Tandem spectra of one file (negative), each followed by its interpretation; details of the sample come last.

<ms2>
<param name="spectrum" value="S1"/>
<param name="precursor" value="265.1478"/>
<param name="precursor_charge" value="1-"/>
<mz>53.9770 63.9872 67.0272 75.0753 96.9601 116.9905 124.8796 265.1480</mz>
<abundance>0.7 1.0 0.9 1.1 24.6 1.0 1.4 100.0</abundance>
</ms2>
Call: Tentative formulas, best first: C12H25O4S-, score 0.10.

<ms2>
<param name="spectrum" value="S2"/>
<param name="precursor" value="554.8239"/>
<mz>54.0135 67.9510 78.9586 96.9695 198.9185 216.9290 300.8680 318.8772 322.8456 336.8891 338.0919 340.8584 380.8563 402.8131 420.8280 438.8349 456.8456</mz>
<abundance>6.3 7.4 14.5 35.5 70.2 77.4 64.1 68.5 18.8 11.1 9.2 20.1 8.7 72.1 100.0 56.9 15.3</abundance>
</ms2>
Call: Reads as inorganic or metal-containing ion.

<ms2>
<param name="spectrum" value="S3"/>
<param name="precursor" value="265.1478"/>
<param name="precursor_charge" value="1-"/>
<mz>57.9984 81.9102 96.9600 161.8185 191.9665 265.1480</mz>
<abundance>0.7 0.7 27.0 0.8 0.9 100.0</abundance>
<annotation>"" "" "HO4S-" "" "" "C12H25O4S- (precursor)"</annotation>
</ms2>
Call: Tentative composition C12H25O4S-.
Candidates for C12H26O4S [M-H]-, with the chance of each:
  Dodecyl sulfate, CCCCCCCCCCCCOS(=O)(=O)O 0.30
  not listed 0.70

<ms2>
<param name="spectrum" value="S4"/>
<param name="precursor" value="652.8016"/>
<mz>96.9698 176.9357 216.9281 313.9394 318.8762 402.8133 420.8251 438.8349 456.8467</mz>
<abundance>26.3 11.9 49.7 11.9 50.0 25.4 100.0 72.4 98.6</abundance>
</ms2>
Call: Reads as inorganic or metal-containing ion.

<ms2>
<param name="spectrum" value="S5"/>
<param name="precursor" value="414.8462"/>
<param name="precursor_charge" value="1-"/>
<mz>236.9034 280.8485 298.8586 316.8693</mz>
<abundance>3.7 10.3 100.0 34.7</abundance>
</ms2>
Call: Reads as inorganic or metal-containing ion.

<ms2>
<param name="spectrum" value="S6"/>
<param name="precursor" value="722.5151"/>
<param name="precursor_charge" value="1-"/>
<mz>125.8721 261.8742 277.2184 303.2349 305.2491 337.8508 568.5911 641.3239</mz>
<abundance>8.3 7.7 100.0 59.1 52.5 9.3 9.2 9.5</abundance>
<annotation>"" "" "C18H29O2-" "" "C20H33O2-" "" "" ""</annotation>
</ms2>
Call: Ion C41H73NO7P-, likely [M-H]- of C41H74NO7P; structure open. Class: Glycerophospholipids.

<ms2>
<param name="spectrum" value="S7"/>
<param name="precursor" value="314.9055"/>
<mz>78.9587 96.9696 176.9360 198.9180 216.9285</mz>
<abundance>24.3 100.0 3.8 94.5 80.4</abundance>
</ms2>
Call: Reads as inorganic or metal-containing ion.

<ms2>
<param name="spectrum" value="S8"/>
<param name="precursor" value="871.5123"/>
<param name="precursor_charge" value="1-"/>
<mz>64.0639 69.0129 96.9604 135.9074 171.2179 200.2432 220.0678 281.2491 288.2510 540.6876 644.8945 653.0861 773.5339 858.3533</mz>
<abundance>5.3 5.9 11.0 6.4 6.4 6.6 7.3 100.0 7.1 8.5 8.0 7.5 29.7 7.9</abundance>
<annotation>"" "" "" "" "" "" "" "C18H33O2-" "" "" "" "" "" ""</annotation>
</ms2>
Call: Likely the lipid PI 34:1 (C43H81O13P, [M+Cl]-). This ion alone may not settle the call.

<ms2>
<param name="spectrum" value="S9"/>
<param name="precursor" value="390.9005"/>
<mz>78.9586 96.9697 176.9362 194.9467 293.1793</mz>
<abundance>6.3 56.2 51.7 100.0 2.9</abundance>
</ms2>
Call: Reads as inorganic or metal-containing ion.

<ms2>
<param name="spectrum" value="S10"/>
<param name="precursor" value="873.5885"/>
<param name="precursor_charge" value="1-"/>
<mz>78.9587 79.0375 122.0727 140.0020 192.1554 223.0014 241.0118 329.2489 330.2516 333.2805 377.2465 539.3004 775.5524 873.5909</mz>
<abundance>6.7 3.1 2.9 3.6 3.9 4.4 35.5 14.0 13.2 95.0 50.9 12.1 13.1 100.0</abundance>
<annotation>"O3P-" "" "" "" "" "C6H8O7P-" "C6H10O8P-" "C22H33O2-" "" "C22H37O2-" "C19H38O5P-" "C25H48O10P-" "C42H80O10P- (loss of C5H6O2)" "C47H86O12P- (precursor)"</annotation>
</ms2>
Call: A weak lead: PI O-38:3, C47H87O12P, [M-H]-.

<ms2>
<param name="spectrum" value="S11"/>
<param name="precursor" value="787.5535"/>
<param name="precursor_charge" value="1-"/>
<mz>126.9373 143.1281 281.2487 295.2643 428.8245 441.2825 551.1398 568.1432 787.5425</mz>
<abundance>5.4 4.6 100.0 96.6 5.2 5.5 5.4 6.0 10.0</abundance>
<annotation>"" "" "C18H33O2-" "C19H35O2-" "" "" "" "" "C43H80O10P- (precursor)"</annotation>
</ms2>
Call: Tentative composition C43H80O10P-.

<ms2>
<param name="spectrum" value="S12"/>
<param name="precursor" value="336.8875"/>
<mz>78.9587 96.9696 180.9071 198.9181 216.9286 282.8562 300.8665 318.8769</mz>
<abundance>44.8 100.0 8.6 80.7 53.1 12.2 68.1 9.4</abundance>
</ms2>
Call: Reads as inorganic or metal-containing ion.

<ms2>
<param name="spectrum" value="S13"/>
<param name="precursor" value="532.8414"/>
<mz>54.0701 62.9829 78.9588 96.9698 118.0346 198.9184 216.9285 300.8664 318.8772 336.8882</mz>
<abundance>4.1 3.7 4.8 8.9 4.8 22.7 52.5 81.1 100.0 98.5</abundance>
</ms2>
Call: Reads as inorganic or metal-containing ion.

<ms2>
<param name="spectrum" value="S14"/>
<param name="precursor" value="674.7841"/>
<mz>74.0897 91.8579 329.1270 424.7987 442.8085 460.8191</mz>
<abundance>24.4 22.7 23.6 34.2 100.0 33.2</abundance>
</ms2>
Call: Reads as inorganic or metal-containing ion.

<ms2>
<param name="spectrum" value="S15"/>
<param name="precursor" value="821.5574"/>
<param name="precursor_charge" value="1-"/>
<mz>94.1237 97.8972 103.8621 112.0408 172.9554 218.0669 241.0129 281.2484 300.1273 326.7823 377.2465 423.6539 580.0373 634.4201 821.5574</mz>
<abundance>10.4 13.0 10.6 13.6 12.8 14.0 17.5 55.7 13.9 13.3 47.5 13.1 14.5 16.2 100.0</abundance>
<annotation>"" "" "" "" "" "" "C6H10O8P-" "C18H33O2-" "" "" "C19H38O5P-" "" "" "" "C43H82O12P- (precursor)"</annotation>
</ms2>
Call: Tentative composition C43H82O12P-. Class: Glycerophospholipids.

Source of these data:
Source: Homo sapiens
Mass spectrometer: Thermo Q Exactive Orbitrap
Run details: material: LNCaP AI cells; strain: LNCaP AI; method: negative polarity, reversed-phase C18; extract: butanol-methanol (1:1); chromatography: Reversed phase; Acquity CSH C18 (100 x 2.1mm, 1.7um)
Study: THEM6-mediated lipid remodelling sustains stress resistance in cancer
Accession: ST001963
